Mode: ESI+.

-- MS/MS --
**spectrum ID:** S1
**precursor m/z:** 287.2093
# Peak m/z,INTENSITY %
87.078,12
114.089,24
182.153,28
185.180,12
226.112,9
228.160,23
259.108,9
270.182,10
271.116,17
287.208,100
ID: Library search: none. Formula candidates: C13H27N4O3+ (score 0.32, explains 41%). Losses from the precursor: NH3 to 270.182. Eluted at 93 s.

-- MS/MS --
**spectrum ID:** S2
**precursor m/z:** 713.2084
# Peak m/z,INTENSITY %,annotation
123.044,10,C7H7O2+
139.039,20,C7H7O3+
165.057,7,
207.065,6,C11H11O4+
289.070,9,C15H13O6+
291.086,100,C15H15O6+
292.092,14,
409.091,5,C22H17O8+
423.128,9,C20H23O10+
711.190,7,
ID: Likely formula C35H36O16 ([M+H]+, ion C35H37O16+). Eluted at 126 s.

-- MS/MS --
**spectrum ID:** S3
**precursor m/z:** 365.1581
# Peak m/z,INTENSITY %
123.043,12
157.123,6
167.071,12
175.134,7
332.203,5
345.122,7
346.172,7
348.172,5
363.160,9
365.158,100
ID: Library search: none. No formula scored well. By mass alone: 157.123 C9H17O2+. Eluted at 144 s.

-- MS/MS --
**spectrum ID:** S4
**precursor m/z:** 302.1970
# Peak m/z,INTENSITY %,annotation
99.046,20,
127.074,50,C7H11O2+ (C8H17NO3 lost)
167.108,25,C10H15O2+ (C5H13NO3 lost)
231.139,19,C15H19O2+ (H9NO3 lost)
249.150,29,C15H21O3+ (2 H2O + NH3 lost)
249.184,19,
265.148,17,
267.158,100,C15H23O4+ (H2O + NH3 lost)
284.196,27,
285.205,19,
ID: Best ion formula, uncertain: C15H28NO5+. Eluted at 175 s.

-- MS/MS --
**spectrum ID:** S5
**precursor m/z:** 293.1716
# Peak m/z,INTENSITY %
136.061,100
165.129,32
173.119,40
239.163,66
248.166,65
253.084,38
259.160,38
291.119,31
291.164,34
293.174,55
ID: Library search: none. No formula scored well. Eluted at 176 s.

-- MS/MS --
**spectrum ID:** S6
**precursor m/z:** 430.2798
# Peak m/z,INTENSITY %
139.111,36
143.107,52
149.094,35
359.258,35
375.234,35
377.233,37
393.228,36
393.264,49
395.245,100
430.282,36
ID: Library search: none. No formula scored well. Losses from the precursor: H2O + NH3 to 395.245. Eluted at 237 s.

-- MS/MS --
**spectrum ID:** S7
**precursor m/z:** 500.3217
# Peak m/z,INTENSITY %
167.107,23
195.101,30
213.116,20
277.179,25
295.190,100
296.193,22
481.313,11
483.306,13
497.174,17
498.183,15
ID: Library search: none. No formula scored well. Eluted at 323 s.

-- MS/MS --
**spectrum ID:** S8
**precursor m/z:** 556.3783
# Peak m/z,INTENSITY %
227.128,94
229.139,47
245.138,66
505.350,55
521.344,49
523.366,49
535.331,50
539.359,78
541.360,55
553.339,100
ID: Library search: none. No formula scored well. Eluted at 357 s.

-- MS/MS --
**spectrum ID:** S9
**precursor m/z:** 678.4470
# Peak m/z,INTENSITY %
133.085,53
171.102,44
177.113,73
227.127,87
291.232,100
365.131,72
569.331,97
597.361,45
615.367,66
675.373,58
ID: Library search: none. No formula scored well. Eluted at 398 s.

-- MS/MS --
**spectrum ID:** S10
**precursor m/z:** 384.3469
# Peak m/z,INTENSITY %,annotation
120.103,4,
226.118,3,
308.293,100,C20H38NO+ (C3H8O2 lost)
309.299,21,
310.305,7,
367.267,6,
367.310,4,
368.394,3,
384.346,40,C23H46NO3+ (precursor)
ID: Composition C23H46NO3+; not identified further. This scan alone may not settle the call. Eluted at 444 s.

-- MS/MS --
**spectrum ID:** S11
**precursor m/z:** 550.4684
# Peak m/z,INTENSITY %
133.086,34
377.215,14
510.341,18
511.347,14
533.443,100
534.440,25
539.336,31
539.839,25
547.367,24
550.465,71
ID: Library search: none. No formula scored well. Losses from the precursor: NH3 to 533.443. Eluted at 501 s.

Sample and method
Species named by the depositors: Homo sapiens
Mass spectrometer: maXis
Preparation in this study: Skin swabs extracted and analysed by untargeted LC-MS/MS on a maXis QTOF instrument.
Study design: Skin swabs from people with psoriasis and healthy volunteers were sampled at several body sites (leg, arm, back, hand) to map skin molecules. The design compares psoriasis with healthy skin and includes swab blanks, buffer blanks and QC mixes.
Dataset: Skin psoriasis molecular cartography study - full data - Subject 1-22
Repository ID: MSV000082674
